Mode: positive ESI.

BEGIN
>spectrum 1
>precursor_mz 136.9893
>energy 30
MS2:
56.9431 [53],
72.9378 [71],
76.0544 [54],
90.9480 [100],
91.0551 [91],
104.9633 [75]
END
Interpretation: Likely inorganic or metal-containing ion. RT 19.4 min.

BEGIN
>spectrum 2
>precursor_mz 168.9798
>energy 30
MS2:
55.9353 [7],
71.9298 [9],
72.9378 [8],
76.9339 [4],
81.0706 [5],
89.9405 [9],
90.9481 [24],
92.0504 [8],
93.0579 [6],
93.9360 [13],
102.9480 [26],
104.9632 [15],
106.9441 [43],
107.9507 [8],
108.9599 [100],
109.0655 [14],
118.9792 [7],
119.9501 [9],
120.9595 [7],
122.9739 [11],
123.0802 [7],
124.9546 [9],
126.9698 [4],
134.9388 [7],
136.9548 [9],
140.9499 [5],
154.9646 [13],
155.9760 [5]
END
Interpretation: Likely inorganic or metal-containing ion. RT 19.4 min.

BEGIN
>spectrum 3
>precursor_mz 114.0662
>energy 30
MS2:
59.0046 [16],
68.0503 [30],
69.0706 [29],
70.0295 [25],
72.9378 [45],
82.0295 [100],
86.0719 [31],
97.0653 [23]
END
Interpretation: Best ion formula, uncertain: C4H8N3O+. RT 19.4 min.

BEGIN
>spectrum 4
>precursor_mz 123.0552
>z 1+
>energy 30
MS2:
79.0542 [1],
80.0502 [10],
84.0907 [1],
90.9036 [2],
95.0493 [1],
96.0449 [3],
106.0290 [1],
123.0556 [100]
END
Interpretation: Tentatively Nicotinamide, NC(=O)c1cccnc1 (C6H6N2O, [M+H]+). RT 19.4 min.
Peaks:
  m/z 80.0502 C5H6N+ loss of HNCO
  m/z 96.0449 C5H6NO+ loss of HCN
  m/z 106.0290 C6H4NO+ loss of NH3
  m/z 123.0556 precursor
Ranked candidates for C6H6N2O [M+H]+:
  Nicotinamide, NC(=O)c1cccnc1 (0.54)
  Isonicotinamide, NC(=O)c1ccncc1 (0.05)
  other (0.41)

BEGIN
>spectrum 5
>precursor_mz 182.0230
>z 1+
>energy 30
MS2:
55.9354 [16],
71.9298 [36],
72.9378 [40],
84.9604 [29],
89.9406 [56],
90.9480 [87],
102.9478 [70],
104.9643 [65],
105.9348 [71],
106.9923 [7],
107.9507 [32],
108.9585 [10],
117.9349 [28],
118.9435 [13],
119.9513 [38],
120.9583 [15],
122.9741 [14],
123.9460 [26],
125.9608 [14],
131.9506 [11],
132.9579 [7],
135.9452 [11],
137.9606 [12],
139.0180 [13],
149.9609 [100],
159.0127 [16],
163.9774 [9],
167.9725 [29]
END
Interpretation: Likely inorganic or metal-containing ion. RT 19.4 min.

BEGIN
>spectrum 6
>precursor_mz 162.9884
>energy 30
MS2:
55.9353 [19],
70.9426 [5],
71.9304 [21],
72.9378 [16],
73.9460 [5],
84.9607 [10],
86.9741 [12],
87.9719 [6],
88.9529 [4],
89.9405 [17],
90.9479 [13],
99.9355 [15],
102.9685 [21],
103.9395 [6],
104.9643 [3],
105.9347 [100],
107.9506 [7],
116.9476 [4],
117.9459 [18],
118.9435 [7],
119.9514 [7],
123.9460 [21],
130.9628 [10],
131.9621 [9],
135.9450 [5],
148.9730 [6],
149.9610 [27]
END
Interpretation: Likely inorganic or metal-containing ion. RT 19.4 min.

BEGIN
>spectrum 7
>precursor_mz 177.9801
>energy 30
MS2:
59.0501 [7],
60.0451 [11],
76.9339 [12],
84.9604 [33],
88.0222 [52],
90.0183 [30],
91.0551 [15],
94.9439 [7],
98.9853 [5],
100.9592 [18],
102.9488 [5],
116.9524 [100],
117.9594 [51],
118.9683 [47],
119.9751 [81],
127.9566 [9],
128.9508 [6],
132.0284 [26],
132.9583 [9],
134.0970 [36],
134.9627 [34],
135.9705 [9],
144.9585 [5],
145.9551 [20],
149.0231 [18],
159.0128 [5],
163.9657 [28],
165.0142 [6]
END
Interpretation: Likely inorganic or metal-containing ion. RT 19.4 min.

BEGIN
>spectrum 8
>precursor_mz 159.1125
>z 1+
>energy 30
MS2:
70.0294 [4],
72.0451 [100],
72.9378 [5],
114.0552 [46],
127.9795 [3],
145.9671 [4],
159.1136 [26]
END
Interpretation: Tentatively N,N-dimethylmorpholine-4-carboxamide, CN(C)C(=O)N1CCOCC1 or a related isomer (C7H14N2O2, [M+H]+). RT 19.4 min.
Peaks:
  m/z 72.0451 C3H6NO+ loss of C4H9NO
  m/z 114.0552 C5H8NO2+ loss of C2H7N
  m/z 159.1136 precursor
Ranked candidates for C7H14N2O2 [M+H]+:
  N,N-dimethylmorpholine-4-carboxamide, CN(C)C(=O)N1CCOCC1 (0.47)
  other (0.53)

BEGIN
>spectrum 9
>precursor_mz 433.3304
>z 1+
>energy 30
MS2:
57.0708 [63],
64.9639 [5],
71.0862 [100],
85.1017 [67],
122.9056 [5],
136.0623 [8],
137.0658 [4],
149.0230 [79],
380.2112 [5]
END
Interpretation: C27H45O4+; most likely C27H44O4 as [M+H]+. No structure assigned. RT 19.4 min.
Peaks:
  m/z 57.0708 C4H9+
  m/z 71.0862 C5H11+
  m/z 85.1017 C6H13+
  m/z 149.0230 C8H5O3+
Ranked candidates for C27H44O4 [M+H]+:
  CC(C)CCCCCCCOC(=O)c1ccccc1C(=O)OCCCCCCC(C)C (0.14)
  2-O-decyl 1-O-nonyl benzene-1,2-dicarboxylate, CCCCCCCCCCOC(=O)c1ccccc1C(=O)OCCCCCCCCC (0.09)
  other (0.77)

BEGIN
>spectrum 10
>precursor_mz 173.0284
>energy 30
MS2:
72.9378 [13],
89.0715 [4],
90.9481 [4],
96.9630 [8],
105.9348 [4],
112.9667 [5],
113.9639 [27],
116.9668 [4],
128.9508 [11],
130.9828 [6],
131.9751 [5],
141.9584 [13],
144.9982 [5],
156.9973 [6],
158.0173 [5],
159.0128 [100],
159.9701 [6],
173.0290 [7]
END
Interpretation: Likely inorganic or metal-containing ion. RT 19.4 min.

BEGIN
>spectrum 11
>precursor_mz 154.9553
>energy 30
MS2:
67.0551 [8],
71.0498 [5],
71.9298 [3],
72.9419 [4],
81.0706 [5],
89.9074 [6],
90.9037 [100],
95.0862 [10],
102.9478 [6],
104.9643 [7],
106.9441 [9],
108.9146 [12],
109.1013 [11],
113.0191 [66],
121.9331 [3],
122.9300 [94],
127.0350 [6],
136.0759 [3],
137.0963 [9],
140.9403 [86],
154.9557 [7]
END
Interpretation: Neutral losses: CH4O to 122.9300, C2H6O to 108.9146. RT 19.4 min.

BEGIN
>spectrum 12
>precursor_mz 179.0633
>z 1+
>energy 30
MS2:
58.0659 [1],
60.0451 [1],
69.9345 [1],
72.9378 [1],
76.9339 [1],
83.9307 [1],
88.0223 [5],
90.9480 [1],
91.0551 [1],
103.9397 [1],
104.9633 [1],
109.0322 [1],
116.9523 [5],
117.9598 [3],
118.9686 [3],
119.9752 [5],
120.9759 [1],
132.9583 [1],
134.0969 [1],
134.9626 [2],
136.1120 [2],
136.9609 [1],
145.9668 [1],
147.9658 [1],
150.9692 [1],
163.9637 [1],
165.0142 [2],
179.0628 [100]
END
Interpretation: Likely inorganic or metal-containing ion. A better scan would help confirm this. RT 19.4 min.

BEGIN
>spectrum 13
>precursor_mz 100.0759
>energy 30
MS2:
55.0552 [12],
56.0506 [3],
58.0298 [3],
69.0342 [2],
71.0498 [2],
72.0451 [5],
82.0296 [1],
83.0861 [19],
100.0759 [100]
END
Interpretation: Best ion formula, uncertain: C5H10NO+. A better scan would help confirm this. RT 19.4 min.
Peaks:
  m/z 55.0552 C4H7+ loss of CH3NO
  m/z 56.0506 C3H6N+ loss of C2H4O
  m/z 58.0298 C2H4NO+ loss of C3H6
  m/z 69.0342 C4H5O+ loss of CH5N
  m/z 71.0498 C4H7O+ loss of CH3N
  m/z 72.0451 C3H6NO+ loss of C2H4
  m/z 100.0759 precursor

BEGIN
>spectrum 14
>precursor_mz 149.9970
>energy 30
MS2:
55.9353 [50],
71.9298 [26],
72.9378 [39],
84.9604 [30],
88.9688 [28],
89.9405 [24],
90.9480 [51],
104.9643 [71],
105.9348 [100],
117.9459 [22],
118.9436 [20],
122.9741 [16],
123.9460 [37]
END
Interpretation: Likely inorganic or metal-containing ion. RT 19.4 min.

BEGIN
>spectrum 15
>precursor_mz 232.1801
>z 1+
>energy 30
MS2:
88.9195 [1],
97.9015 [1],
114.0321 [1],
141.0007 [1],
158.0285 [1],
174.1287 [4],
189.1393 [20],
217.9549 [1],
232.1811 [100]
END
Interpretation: Best ion formula, uncertain: C14H22N3+. RT 19.5 min.
Peaks:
  m/z 174.1287 C12H16N+ loss of C2H6N2
  m/z 189.1393 C12H17N2+ loss of C2H5N
  m/z 232.1811 precursor

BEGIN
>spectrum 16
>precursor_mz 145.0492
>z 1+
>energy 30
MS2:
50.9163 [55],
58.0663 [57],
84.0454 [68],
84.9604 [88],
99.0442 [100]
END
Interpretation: Composition C6H9O4+; not identified further. May be an in-source fragment. Some main peaks are unassigned, so the spectrum may be mixed. RT 19.5 min.

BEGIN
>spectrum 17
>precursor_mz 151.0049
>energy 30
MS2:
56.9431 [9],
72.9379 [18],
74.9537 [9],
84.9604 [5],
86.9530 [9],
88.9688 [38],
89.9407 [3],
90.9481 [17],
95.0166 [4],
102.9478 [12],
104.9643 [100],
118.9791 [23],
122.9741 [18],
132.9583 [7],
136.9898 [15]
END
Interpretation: Likely inorganic or metal-containing ion. RT 19.5 min.

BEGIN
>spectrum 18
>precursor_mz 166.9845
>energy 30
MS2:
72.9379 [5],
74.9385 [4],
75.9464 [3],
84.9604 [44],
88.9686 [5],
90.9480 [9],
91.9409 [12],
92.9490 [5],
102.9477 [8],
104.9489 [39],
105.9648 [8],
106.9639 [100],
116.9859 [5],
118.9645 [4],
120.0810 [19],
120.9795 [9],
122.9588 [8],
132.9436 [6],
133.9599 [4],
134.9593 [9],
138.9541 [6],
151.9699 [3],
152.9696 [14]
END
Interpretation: Likely inorganic or metal-containing ion. RT 19.5 min.

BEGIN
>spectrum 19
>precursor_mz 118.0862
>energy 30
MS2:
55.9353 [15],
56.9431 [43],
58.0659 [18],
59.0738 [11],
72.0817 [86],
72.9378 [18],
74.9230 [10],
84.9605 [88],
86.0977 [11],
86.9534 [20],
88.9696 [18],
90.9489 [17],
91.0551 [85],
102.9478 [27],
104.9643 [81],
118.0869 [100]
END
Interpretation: Composition C5H12NO2+; not identified further. Some main peaks are unassigned, so the spectrum may be mixed. RT 19.5 min.

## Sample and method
Organism: Homo sapiens
Instrument: Agilent 6545 QTOF
This injection: extract: 80% methanol; genotype: KDM2B knockdown (shKDM2B); strain: MDA-MB-231; material: breast cancer cells; chromatography: Reversed phase; Agilent InfityLab Poroshell 120 SB-C18 (100 x 2.1mm, 2.7um)
Study: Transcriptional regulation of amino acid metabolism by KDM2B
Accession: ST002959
